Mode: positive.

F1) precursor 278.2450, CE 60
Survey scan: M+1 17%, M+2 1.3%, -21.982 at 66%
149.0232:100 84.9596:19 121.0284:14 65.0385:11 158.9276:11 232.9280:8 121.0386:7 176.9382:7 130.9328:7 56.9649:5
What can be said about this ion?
Ion formula C16H33NNaO+; adduct and structure open. Another ion of the same compound would help confirm this. It comes off at 10.6 min.

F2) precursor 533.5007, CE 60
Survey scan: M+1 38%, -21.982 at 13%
278.2450:100[C16H33NNaO+] 279.2492:13 375.7686:9 283.8790:8 516.4968:8 254.9332:8 155.0857:7 408.7276:7 71.0584:6 63.0116:6
What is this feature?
Likely Palmitamide, CCCCCCCCCCCCCCCC(N)=O or a close isomer (C16H33NO, [2M+Na]+). Likely class: Fatty Acyls. Another ion of the same compound would help confirm this. Estimated probability 0.79. It comes off at 10.7 min.

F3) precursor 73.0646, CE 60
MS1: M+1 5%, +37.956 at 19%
73.0648:100[C4H9O+ (precursor)] 55.0544:34[C4H7+ (H2O lost)] 58.0414:5 53.0387:2 57.0336:1[C3H5O+ (CH4 lost)]
Best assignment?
Likely formula C4H8O ([M+H]+, ion C4H9O+). Likely class: Organooxygen compounds. Estimated probability 0.95. It comes off at 10.7 min.
Possible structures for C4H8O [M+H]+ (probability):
- 0.29 Butanone, CCC(C)=O
- 0.11 2-methylpropanal, CC(C)C=O
- 0.60 other

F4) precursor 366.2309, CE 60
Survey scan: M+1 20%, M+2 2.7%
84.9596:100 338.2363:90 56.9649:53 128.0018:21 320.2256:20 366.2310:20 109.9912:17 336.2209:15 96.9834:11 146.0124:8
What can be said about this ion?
Losses from the precursor: CO to 338.2363, CH2O to 336.2209, CH2O2 to 320.2256. It comes off at 10.7 min.

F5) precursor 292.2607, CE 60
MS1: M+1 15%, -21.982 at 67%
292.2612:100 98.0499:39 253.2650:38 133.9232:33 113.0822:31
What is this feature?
Ion formula C17H35NNaO+; adduct and structure open. Another ion of the same compound would help confirm this. It comes off at 10.8 min.

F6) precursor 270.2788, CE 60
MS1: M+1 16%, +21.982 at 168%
270.2791:100[C17H36NO+ (precursor)] 88.0756:16[C4H10NO+] 57.0700:13[C4H9+] 102.0913:8[C5H12NO+] 74.0599:5[C3H8NO+] 71.0854:4[C5H11+] 55.0544:3[C4H7+] 69.0698:3[C5H9+] 116.1072:3[C6H14NO+] 84.9595:3
What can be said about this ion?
[M+H]+ of C17H35NO; a weak lead is Heptadecanamide, CCCCCCCCCCCCCCCCC(N)=O or something close to it. Likely class: Fatty Acyls. Estimated probability 0.57. It comes off at 10.8 min.
Possible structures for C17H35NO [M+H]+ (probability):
- 0.57 Heptadecanamide, CCCCCCCCCCCCCCCCC(N)=O
- 0.43 other

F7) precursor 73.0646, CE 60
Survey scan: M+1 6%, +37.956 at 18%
73.0648:100[C4H9O+ (precursor)] 55.0544:27[C4H7+ (H2O lost)] 58.0414:4 57.0335:1[C3H5O+ (CH4 lost)] 53.0387:1
Identity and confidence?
Likely formula C4H8O ([M+H]+, ion C4H9O+). Likely class: Organooxygen compounds. Estimated probability 0.95. It comes off at 10.9 min.
Possible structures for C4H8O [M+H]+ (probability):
- 0.29 Butanone, CCC(C)=O
- 0.11 2-methylpropanal, CC(C)C=O
- 0.60 other

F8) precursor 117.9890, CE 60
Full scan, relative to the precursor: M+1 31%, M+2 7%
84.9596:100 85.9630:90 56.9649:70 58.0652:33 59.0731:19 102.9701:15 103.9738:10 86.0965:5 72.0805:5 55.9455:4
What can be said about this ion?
Likely inorganic or metal-containing ion. Estimated probability 0.80. It comes off at 10.9 min.

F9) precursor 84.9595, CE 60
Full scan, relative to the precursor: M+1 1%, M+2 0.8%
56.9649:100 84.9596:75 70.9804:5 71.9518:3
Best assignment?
Likely inorganic or metal-containing ion. Estimated probability 0.80. It comes off at 10.9 min.

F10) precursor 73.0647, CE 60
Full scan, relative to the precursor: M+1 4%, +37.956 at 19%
73.0648:100[C4H9O+ (precursor)] 55.0543:25[C4H7+ (H2O lost)] 58.0414:3 57.0336:1[C3H5O+ (CH4 lost)] 53.0387:1
Identity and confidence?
Likely formula C4H8O ([M+H]+, ion C4H9O+). Likely class: Organooxygen compounds. Estimated probability 0.95. It comes off at 11.0 min.
Possible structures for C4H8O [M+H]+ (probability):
- 0.29 Butanone, CCC(C)=O
- 0.11 2-methylpropanal, CC(C)C=O
- 0.60 other

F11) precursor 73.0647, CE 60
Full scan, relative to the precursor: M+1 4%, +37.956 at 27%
73.0648:100[C4H9O+ (precursor)] 55.0543:25[C4H7+ (H2O lost)] 58.0414:4 57.0335:1[C3H5O+ (CH4 lost)] 53.0387:1
Which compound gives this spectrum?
Likely formula C4H8O ([M+H]+, ion C4H9O+). Likely class: Organooxygen compounds. Estimated probability 0.95. It comes off at 11.2 min.
Possible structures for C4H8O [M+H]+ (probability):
- 0.29 Butanone, CCC(C)=O
- 0.11 2-methylpropanal, CC(C)C=O
- 0.60 other

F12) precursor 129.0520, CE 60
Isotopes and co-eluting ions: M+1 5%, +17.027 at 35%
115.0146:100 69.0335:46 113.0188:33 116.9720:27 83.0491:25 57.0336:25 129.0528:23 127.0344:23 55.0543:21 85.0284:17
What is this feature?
Likely formula C4H10O3 ([M+Na]+, ion C4H10NaO3+). Some main peaks are unassigned, so the spectrum may be mixed. It comes off at 11.2 min.

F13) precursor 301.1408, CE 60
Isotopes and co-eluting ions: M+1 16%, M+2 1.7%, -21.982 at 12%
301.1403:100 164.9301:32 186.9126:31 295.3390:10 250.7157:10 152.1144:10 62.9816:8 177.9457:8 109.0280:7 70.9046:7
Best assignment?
Ion formula C16H22NaO4+; adduct and structure open. Another ion of the same compound would help confirm this. It comes off at 11.3 min.

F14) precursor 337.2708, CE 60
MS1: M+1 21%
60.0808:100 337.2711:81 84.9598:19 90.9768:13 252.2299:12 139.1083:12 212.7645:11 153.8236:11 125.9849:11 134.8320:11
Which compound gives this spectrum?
Low-mass fragments fit 60.0808 C3H10N+. It comes off at 11.3 min.

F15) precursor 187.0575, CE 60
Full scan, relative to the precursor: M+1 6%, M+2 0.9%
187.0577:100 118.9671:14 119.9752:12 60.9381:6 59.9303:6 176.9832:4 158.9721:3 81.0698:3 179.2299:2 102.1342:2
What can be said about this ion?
Likely inorganic or metal-containing ion. Estimated probability 0.80. It comes off at 11.3 min.

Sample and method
Organism or sample type: Quercus ilex
Mass spectrometer: Thermo Q Exactive Orbitrap
Treatment: combined stress (P. cinnamomi inoculation plus drought)
Method: positive mode
Time: day 12
Material: leaf
Sample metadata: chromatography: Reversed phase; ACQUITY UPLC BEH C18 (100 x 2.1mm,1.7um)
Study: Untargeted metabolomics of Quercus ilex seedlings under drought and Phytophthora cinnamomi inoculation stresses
